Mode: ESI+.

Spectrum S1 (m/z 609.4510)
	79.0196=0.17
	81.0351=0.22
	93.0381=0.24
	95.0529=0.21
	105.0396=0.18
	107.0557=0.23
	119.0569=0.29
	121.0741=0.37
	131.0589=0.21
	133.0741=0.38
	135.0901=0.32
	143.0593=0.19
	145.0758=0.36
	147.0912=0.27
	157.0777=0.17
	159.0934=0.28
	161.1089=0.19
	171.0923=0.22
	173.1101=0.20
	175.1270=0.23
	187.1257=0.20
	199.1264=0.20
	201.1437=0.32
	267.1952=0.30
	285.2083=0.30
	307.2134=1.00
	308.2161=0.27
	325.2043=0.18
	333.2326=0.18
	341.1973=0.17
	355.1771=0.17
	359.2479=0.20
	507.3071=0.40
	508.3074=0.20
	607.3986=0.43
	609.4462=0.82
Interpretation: Unassigned. RT = 8.0 min

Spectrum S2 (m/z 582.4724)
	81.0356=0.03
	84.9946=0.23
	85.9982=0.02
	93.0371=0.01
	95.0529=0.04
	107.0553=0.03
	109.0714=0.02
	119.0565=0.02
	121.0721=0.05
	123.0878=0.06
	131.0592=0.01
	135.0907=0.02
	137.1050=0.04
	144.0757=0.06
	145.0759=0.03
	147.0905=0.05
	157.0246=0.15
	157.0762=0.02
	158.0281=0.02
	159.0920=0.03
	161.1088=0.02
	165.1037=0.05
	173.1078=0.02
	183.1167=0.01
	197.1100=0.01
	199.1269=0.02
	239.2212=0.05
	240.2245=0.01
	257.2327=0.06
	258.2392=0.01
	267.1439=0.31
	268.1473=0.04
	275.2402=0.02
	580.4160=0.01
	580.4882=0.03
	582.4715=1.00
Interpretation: Unknown. RT = 8.0 min

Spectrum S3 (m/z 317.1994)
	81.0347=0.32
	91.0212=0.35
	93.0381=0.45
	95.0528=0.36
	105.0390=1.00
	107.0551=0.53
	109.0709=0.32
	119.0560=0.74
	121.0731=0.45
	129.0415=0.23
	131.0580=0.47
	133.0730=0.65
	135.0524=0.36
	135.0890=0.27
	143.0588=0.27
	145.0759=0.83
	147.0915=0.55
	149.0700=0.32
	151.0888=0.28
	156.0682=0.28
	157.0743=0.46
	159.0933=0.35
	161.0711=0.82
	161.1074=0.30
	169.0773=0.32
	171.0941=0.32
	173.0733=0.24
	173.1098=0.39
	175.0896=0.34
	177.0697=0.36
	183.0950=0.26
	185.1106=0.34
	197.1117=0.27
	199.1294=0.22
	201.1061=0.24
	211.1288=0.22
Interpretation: Fragments with one fitting formula: 161.1074 C10H13N2+. RT = 8.1 min

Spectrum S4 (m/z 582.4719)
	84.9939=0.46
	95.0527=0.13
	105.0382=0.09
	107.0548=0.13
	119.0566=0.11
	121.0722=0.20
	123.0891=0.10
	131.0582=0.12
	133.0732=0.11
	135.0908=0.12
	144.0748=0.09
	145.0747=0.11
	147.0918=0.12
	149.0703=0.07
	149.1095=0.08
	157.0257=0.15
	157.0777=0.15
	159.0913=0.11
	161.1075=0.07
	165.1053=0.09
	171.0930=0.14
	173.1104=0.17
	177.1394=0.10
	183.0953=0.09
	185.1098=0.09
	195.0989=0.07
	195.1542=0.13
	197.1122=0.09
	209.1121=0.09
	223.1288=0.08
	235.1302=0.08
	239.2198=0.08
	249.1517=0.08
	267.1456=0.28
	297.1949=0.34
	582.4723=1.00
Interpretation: Fragments with one fitting formula: 161.1075 C10H13N2+. RT = 8.1 min

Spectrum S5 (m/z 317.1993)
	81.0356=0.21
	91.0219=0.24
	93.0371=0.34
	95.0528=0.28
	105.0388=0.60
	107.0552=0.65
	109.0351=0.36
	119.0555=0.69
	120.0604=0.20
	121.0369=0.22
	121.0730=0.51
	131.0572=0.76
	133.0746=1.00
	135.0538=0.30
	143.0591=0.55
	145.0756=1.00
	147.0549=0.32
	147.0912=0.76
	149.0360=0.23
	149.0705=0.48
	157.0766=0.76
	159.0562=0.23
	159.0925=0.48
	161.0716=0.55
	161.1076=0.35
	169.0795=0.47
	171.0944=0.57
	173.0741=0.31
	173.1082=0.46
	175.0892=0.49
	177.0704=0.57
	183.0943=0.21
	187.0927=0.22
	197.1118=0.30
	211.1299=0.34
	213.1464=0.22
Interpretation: Fragments with one fitting formula: 161.1076 C10H13N2+. RT = 8.1 min

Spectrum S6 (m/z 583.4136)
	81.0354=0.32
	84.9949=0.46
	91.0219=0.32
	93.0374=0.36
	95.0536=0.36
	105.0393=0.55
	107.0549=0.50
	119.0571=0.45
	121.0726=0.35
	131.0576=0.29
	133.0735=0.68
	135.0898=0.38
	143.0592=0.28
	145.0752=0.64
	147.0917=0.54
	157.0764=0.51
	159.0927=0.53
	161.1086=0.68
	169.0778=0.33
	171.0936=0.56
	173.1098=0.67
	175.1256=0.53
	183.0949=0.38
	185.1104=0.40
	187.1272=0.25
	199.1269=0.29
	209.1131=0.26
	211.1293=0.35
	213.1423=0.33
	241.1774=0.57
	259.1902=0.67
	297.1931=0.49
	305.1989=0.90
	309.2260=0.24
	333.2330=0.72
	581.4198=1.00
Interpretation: No confident match or formula. RT = 8.2 min

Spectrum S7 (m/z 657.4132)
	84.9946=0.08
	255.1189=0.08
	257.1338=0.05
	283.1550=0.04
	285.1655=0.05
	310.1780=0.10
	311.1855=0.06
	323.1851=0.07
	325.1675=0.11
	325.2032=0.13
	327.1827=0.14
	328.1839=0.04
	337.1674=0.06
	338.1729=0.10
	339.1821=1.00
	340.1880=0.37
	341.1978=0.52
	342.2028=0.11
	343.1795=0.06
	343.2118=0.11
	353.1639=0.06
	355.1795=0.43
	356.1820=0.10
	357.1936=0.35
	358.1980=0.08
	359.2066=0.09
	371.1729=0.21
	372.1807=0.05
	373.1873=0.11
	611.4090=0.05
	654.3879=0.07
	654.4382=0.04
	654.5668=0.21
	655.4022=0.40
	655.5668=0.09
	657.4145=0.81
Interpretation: Ranked ion formulas (unconfirmed): C37H57N2O8+, score 0.19. RT = 8.2 min

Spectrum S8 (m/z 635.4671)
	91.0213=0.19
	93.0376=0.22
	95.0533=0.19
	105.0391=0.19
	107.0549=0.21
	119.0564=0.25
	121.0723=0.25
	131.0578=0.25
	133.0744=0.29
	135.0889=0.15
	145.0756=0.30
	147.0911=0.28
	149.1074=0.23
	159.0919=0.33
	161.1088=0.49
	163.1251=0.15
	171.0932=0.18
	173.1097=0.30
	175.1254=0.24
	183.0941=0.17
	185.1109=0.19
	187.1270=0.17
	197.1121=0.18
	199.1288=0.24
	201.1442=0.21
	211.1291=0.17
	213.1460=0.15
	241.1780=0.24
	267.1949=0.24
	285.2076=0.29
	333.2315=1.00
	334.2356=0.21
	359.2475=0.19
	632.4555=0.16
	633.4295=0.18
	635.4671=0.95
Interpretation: Fragments with one fitting formula: 149.1074 C9H13N2+. RT = 8.2 min

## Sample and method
Species: Lobophytum sp.
Mass spectrometer: maXis
Material: soft coral extract
Data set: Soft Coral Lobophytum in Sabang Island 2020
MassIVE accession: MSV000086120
